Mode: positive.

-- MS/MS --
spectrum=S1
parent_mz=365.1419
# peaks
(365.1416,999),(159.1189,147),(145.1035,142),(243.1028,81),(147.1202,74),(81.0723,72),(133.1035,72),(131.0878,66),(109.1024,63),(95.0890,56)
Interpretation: By mass alone: 109.1024 C8H13+. Formula candidates: C19H25O5S+, score 0.23. Observed at 529 s.

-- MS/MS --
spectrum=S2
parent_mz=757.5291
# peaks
(757.5289,999) = precursor,(184.0756,47) = C12H10NO+,(117.0921,40) = C6H13O2+,(505.3399,39),(447.2967,36),(389.2589,33),(175.1348,29),(563.3788,29),(621.4275,25),(186.1256,24)
Interpretation: Ion formula probably C42H75N2NaO6P+. Another ion of the same compound would help confirm this. Observed at 564 s.

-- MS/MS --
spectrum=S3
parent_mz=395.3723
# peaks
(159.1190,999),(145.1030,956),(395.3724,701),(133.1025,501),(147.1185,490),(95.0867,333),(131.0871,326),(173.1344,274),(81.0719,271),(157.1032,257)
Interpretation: By mass alone: 95.0867 C7H11+. Observed at 557 s.

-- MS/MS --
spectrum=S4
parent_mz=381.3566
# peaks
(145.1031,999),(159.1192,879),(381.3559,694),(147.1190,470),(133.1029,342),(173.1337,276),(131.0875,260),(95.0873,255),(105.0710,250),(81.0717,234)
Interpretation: Unassigned. Observed at 539 s.

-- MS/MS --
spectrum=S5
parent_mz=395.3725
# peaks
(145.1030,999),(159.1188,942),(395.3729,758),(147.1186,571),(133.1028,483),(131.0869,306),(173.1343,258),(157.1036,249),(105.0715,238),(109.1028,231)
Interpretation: By mass alone: 109.1028 C8H13+. Observed at 555 s.

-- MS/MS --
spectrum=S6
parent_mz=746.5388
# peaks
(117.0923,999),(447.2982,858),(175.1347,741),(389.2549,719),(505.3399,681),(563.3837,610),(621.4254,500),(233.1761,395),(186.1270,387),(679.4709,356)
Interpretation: By mass alone: 117.0923 C6H13O2+. Observed at 564 s.

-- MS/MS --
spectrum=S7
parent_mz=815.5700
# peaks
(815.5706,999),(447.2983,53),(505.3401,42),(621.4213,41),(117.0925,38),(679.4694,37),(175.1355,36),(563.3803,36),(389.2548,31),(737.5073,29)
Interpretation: By mass alone: 117.0925 C6H13O2+. Observed at 590 s.

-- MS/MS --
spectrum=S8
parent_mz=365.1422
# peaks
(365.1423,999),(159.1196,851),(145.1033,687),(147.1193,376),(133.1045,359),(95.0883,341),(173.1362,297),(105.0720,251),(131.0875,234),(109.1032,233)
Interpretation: Formula candidates: C19H25O5S+, score 0.09. Observed at 526 s.

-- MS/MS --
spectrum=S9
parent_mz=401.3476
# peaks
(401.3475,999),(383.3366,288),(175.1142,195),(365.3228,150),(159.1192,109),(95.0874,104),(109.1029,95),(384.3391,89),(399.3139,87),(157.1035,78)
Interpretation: Neutral losses: H2O to 383.3366. Observed at 536 s.

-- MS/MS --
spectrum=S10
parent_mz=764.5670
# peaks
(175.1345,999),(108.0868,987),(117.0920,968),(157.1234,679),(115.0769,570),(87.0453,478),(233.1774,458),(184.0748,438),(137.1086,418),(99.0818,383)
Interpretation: By mass alone: 137.1086 C8H13N2+, 115.0769 C6H11O2+, 99.0818 C6H11O+, 87.0453 C4H7O2+. Observed at 580 s.

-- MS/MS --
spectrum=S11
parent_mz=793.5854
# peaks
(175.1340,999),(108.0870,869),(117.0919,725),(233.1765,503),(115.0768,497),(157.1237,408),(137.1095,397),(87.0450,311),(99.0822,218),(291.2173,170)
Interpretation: By mass alone: 157.1237 C9H17O2+, 115.0768 C6H11O2+, 87.0450 C4H7O2+. Observed at 588 s.

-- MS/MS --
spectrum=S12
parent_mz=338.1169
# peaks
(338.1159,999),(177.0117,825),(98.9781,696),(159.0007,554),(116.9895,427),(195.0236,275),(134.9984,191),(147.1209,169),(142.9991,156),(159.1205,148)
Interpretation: Formula candidates: C15H20N3O4S+, score 0.31. Observed at 470 s.

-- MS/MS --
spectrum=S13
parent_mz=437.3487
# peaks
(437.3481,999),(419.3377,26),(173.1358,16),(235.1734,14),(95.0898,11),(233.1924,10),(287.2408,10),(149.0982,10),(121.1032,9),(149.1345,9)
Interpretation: Neutral losses: H2O to 419.3377. Observed at 534 s.

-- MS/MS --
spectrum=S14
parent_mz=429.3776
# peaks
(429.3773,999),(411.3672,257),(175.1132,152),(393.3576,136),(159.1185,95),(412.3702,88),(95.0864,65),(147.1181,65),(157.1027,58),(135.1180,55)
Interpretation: Neutral losses: H2O to 411.3672, 2 H2O to 393.3576. By mass alone: 135.1180 C10H15+, 95.0864 C7H11+. Formula candidates: C23H49N4O3+, score 0.08. Observed at 564 s.

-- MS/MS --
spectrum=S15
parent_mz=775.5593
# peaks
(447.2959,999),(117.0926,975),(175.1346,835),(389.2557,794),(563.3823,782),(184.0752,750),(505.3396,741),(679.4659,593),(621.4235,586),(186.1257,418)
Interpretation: By mass alone: 117.0926 C6H13O2+. Observed at 577 s.

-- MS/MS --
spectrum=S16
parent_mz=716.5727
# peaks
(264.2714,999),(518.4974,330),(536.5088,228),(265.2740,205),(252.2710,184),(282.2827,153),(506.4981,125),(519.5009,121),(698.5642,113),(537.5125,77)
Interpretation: Composition C40H78NO9+; not identified further. Observed at 585 s.

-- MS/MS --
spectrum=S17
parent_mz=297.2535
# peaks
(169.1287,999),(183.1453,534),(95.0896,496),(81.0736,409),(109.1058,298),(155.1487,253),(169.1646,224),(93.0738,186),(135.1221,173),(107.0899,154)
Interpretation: Not annotated. Observed at 424 s.

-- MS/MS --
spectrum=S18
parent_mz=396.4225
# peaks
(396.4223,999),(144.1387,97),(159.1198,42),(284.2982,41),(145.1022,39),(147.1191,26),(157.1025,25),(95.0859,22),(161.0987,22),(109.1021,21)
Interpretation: Ion formula probably C26H54NO+. Observed at 621 s.

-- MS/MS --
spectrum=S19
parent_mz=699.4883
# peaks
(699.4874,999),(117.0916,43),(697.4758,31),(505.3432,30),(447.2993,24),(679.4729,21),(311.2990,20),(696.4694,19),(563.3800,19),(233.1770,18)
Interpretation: Ion formula probably C39H72O8P+. Another ion of the same compound would help confirm this. Observed at 540 s.

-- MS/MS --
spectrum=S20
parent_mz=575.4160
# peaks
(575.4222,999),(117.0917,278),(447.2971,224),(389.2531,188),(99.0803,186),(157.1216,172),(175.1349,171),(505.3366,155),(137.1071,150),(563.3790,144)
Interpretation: No annotation. Observed at 613 s.

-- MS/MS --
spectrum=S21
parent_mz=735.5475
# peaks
(554.5219,999) = C38H68NO+,(282.2834,506),(572.5305,419),(117.0925,389) = C6H13O2+,(175.1346,352),(555.5222,348),(108.0874,339),(300.2932,236),(157.1242,191),(264.2722,168)
Interpretation: Ion formula probably C42H76N2O6P+. This scan alone may not settle the call. Observed at 566 s.

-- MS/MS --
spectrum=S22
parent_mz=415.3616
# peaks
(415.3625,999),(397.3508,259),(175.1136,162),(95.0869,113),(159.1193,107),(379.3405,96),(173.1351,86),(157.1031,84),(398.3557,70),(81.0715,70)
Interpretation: Neutral losses: H2O to 397.3508, 2 H2O to 379.3405. By mass alone: 95.0869 C7H11+, 81.0715 C6H9+. Observed at 550 s.

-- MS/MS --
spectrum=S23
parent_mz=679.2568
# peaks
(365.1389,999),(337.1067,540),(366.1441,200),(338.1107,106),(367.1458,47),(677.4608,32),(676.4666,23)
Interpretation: Formula candidates: C33H43O15+, score 0.40. Observed at 595 s.

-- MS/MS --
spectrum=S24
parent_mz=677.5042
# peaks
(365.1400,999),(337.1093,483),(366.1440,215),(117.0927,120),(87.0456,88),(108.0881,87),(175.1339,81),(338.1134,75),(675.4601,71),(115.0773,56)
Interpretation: Ion formula probably C37H70N2NaO7+. This scan alone may not settle the call. Observed at 542 s.

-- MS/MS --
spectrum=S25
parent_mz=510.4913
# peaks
(236.2387,999) = C16H30N+,(264.2700,859) = C18H34N+,(265.2736,188),(237.2428,186),(282.2819,143),(254.2487,135) = C16H32NO+,(224.2381,107) = C15H30N+,(252.2686,92) = C17H34N+,(492.4811,35),(283.2829,33)
Interpretation: A weak lead: Cer 32:1;O2, C32H63NO3, [M+H]+. This scan alone may not settle the call. Observed at 617 s.

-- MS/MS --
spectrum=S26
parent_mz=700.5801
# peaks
(264.2711,999) = C18H34N+,(265.2746,188),(520.5142,166),(282.2824,139),(697.5633,111),(252.2701,98) = C17H34N+,(521.5187,75),(682.5667,65) = C40H76NO7+ (loss of H2O),(184.0752,65) = C12H10NO+,(502.5038,58)
Interpretation: A weak lead: HexCer 34:1;O2, C40H77NO8, [M+H]+. Observed at 600 s.

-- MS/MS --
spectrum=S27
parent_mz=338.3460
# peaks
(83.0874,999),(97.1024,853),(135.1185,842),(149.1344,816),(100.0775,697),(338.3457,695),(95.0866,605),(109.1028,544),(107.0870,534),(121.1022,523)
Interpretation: By mass alone: 121.1022 C9H13+, 109.1028 C8H13+, 107.0870 C8H11+, 97.1024 C7H13+, 95.0866 C7H11+. Observed at 554 s.

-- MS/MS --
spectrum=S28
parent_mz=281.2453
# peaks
(95.0853,999) = C7H11+,(109.1007,706) = C8H13+,(133.0993,605) = C10H13+,(83.0859,562) = C6H11+,(81.0696,478) = C6H9+,(119.0850,472) = C9H11+,(147.1155,445) = C11H15+,(107.0853,425) = C8H11+,(121.1001,406) = C9H13+,(93.0695,375) = C7H9+
Interpretation: Composition C18H33O2+; not identified further. This scan alone may not settle the call. Observed at 411 s.

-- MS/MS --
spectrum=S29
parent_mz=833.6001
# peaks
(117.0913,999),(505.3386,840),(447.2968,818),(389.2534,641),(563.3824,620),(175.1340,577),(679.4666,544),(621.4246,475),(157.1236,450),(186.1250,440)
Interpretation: By mass alone: 157.1236 C9H17O2+. Observed at 601 s.

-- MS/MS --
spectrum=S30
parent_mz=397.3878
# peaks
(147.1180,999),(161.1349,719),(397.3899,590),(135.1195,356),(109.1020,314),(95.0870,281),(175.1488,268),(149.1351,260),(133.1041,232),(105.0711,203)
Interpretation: By mass alone: 109.1020 C8H13+, 95.0870 C7H11+. Observed at 548 s.

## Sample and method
Species: Homo sapiens
Acquired on: maXis
Preparation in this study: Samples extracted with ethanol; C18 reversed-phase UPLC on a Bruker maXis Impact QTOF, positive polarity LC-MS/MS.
This injection: method: C18 RP-UPLC maXis Impact positive mode; clinical group: healthy late preterm infant; material: feces
Keywords: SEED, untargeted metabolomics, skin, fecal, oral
